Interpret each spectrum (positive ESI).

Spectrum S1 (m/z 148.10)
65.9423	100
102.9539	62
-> Likely inorganic or metal-containing ion. This scan alone may not settle the call. Elutes at 7.9 min.

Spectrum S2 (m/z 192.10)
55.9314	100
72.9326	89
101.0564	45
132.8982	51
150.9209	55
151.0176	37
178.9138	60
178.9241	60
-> Likely inorganic or metal-containing ion. This scan alone may not settle the call. Elutes at 7.9 min.

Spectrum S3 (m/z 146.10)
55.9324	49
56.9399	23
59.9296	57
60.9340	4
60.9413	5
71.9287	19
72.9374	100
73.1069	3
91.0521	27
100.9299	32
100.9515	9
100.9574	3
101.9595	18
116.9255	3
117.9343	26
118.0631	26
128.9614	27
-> Likely inorganic or metal-containing ion. Elutes at 7.9 min.

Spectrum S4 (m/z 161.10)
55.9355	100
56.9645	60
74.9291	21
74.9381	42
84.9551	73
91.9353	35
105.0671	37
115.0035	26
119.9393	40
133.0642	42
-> Likely inorganic or metal-containing ion. This scan alone may not settle the call. Elutes at 7.9 min.

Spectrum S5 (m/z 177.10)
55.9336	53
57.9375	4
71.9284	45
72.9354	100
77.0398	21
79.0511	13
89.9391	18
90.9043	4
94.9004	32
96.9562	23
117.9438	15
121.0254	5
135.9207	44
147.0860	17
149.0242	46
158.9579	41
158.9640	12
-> Likely inorganic or metal-containing ion. This scan alone may not settle the call. Elutes at 7.9 min.

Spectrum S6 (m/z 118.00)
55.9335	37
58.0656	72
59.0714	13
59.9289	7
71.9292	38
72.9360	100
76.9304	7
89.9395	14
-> Likely inorganic or metal-containing ion. Elutes at 7.9 min.

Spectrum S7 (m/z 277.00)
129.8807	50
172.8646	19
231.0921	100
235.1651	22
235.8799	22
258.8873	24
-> Likely inorganic or metal-containing ion. This scan alone may not settle the call. Elutes at 7.9 min.

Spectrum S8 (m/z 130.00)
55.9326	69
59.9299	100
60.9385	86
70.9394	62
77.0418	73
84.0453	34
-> Likely inorganic or metal-containing ion. This scan alone may not settle the call. Elutes at 8.0 min.

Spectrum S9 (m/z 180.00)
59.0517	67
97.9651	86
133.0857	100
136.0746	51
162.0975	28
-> Likely inorganic or metal-containing ion. This scan alone may not settle the call. Elutes at 8.0 min.

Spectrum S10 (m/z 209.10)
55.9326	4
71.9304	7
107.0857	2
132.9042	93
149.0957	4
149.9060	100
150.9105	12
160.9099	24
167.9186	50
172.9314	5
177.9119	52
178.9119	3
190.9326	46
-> Likely inorganic or metal-containing ion. Elutes at 8.0 min.

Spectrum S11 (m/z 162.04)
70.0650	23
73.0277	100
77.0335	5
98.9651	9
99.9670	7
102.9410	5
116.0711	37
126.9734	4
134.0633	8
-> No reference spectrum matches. No formula scored well. Elutes at 8.0 min.

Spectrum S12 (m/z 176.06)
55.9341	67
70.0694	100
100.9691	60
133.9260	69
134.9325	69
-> Likely inorganic or metal-containing ion. This scan alone may not settle the call. Elutes at 8.0 min.

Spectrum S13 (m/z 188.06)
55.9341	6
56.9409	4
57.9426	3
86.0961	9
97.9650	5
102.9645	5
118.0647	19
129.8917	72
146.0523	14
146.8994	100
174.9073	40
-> Likely inorganic or metal-containing ion. Elutes at 8.0 min.

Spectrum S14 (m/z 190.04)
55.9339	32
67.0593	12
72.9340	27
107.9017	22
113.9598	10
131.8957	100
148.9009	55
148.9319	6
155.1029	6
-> Likely inorganic or metal-containing ion. Elutes at 8.0 min.

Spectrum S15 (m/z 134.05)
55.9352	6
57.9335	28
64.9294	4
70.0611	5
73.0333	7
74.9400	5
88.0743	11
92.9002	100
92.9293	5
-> Likely inorganic or metal-containing ion. This scan alone may not settle the call. Elutes at 8.0 min.

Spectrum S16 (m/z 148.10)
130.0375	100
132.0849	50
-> Likely inorganic or metal-containing ion. This scan alone may not settle the call. Elutes at 8.0 min.

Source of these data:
Species: Mus musculus
MS platform: ABI Sciex 5600 TripleTOF
Preparation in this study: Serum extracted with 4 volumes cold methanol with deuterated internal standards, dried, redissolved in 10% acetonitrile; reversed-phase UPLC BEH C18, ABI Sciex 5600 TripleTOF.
Treatment: PCB126
Genotype: wild type
Material: serum
Run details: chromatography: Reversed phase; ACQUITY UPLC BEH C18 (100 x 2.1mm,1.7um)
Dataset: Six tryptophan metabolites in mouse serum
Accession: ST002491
